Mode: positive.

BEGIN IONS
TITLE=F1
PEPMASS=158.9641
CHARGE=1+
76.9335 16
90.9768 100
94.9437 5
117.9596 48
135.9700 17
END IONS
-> Likely inorganic or metal-containing ion. (p = 0.80). Eluted at 7.7 min.

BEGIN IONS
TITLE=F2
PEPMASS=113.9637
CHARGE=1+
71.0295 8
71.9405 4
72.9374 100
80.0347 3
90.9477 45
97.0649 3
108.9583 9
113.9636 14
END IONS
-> Reads as iron adduct ion (FeC2H4NO+). (p = 0.97). Eluted at 7.8 min.

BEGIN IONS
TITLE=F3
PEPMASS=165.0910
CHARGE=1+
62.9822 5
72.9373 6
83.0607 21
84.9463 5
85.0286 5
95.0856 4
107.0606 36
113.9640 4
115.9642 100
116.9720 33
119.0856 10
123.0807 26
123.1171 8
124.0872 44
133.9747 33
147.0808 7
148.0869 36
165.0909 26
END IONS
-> Likely formula C10H12O2 ([M+H]+, ion C10H13O2+). Some main peaks are unassigned, so the spectrum may be mixed. Eluted at 8.2 min.

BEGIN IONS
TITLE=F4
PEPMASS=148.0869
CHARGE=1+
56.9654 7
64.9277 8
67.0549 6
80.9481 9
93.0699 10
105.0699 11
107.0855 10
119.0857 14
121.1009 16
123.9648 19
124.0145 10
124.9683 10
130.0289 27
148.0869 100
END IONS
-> Tentative composition C8H10N3+. A better scan would help confirm this. Eluted at 7.8 min.

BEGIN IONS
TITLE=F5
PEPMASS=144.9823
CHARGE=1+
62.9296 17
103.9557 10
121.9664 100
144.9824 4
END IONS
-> Likely inorganic or metal-containing ion. (p = 0.80). Eluted at 8.1 min.

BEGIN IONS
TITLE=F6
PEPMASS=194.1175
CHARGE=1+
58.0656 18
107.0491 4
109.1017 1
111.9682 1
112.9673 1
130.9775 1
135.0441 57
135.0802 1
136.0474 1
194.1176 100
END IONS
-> Tentatively (4-carboxyphenyl)methyl-trimethylazanium, C[N+](C)(C)Cc1ccc(C(=O)O)cc1 (C11H16NO2, [M]+). (p = 0.58). Eluted at 7.7 min.
Chance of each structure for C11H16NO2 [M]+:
  (4-carboxyphenyl)methyl-trimethylazanium, C[N+](C)(C)Cc1ccc(C(=O)O)cc1, p=0.58
  (3-carboxyphenyl)methyl-trimethylazanium, C[N+](C)(C)Cc1cccc(C(=O)O)c1, p=0.06
  not listed, p=0.36
Peak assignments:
  m/z 58.0656 C3H8N+
  m/z 107.0491 C7H7O+
  m/z 135.0441 C8H7O2+
  m/z 194.1176 precursor

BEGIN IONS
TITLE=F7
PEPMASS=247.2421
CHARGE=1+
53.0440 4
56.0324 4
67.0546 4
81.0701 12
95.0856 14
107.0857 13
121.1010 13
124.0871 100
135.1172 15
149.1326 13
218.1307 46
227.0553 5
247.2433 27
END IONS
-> The ion is C18H31+. A better scan would help confirm this. Some main peaks are unassigned, so the spectrum may be mixed. Eluted at 7.8 min.

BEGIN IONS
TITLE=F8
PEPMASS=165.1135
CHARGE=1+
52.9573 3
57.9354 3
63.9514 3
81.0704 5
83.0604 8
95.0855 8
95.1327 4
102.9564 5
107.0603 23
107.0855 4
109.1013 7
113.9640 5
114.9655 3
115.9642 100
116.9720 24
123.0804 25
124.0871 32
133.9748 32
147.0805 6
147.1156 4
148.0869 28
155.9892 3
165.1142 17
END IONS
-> Tentative composition C8H13N4+. Eluted at 7.8 min.

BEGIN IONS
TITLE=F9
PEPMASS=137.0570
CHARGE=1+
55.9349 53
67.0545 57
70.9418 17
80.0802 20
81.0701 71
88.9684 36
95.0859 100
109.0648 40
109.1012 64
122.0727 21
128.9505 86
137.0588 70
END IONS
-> Tentative composition C6H10NaO2+. May be an in-source fragment. Eluted at 7.8 min.

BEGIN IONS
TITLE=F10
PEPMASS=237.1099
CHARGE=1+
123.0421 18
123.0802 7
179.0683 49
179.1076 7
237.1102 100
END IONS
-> Likely formula C11H18O4 ([M+Na]+, ion C11H18NaO4+). (p = 0.82). Eluted at 8.2 min.
Peak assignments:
  m/z 123.0421 C5H8NaO2+
  m/z 123.0802 C8H11O+
  m/z 179.0683 C8H12NaO3+
  m/z 179.1076 C11H15O2+
  m/z 237.1102 precursor

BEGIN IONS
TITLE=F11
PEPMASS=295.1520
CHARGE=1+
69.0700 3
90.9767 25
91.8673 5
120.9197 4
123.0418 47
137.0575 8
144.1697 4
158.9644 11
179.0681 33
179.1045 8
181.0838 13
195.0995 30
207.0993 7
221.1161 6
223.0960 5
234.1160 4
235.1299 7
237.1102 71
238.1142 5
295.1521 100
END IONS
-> Tentative composition C14H24NaO5+. (p = 0.58). Eluted at 8.2 min.
Peak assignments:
  m/z 69.0700 C5H9+
  m/z 123.0418 C5H8NaO2+
  m/z 137.0575 C6H10NaO2+
  m/z 179.0681 C8H12NaO3+
  m/z 179.1045 C9H16NaO2+
  m/z 181.0838 C8H14NaO3+
  m/z 195.0995 C9H16NaO3+
  m/z 207.0993 C10H16NaO3+
  m/z 221.1161 C11H18NaO3+
  m/z 235.1299 C12H20NaO3+
  m/z 237.1102 C11H18NaO4+
  m/z 295.1521 precursor

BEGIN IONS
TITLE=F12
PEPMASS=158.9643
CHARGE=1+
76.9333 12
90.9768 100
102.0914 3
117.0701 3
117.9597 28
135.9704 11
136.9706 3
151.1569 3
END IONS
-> Likely inorganic or metal-containing ion. (p = 0.80). Eluted at 8.2 min.

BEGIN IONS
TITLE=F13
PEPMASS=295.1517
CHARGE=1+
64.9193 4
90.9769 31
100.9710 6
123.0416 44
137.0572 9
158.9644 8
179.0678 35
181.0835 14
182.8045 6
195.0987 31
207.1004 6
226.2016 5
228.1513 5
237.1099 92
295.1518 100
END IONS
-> Likely formula C14H24O5 ([M+Na]+, ion C14H24NaO5+). (p = 0.81). Eluted at 7.7 min.
Chance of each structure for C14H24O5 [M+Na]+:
  CC(CC1COC(C)(C)O1)C1OC(C)(C)OC1C=O, p=0.10
  CC=CC1OC(C)(C)OC1C(O)C1COC(C)(C)O1, p=0.05
  not listed, p=0.85
Peak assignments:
  m/z 123.0416 C5H8NaO2+
  m/z 137.0572 C6H10NaO2+
  m/z 179.0678 C8H12NaO3+
  m/z 181.0835 C8H14NaO3+
  m/z 195.0987 C9H16NaO3+
  m/z 237.1099 C11H18NaO4+
  m/z 295.1518 precursor

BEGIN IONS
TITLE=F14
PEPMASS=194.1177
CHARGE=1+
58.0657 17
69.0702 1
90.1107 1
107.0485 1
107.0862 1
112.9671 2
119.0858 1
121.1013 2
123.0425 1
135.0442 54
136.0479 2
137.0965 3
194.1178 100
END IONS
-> Tentatively (4-carboxyphenyl)methyl-trimethylazanium, C[N+](C)(C)Cc1ccc(C(=O)O)cc1 (C11H16NO2, [M]+). (p = 0.57). Eluted at 8.2 min.
Chance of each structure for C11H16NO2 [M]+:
  (4-carboxyphenyl)methyl-trimethylazanium, C[N+](C)(C)Cc1ccc(C(=O)O)cc1, p=0.57
  (3-carboxyphenyl)methyl-trimethylazanium, C[N+](C)(C)Cc1cccc(C(=O)O)c1, p=0.06
  not listed, p=0.37
Peak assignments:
  m/z 58.0657 C3H8N+
  m/z 121.1013 C9H13+
  m/z 135.0442 C8H7O2+
  m/z 137.0965 C9H13O+
  m/z 194.1178 precursor

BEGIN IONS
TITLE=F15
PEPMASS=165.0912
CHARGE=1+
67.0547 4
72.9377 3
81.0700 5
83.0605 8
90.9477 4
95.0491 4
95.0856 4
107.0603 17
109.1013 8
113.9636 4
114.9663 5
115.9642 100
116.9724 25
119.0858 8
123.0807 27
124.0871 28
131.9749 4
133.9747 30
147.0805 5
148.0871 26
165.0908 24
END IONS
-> Likely formula C10H12O2 ([M+H]+, ion C10H13O2+). Some main peaks are unassigned, so the spectrum may be mixed. Eluted at 7.7 min.

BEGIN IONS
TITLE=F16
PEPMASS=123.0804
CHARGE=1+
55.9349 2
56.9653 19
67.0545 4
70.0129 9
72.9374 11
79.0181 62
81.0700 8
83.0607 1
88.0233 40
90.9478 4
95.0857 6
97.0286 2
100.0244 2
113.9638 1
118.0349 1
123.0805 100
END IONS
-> Likely formula C8H10O ([M+H]+, ion C8H11O+). Eluted at 7.8 min.

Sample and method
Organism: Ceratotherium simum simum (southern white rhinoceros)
Mass spectrometer: Q Exactive
Method: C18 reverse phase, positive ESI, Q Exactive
Health: healthy
Material: feces
Sex: female
Setting: zoo
Extract: methanol-water (1:1)
Latitude and longitude as deposited: 32.88 N, 117.23 W
Data set: SD Zoo - Rhino fecal samples 2019
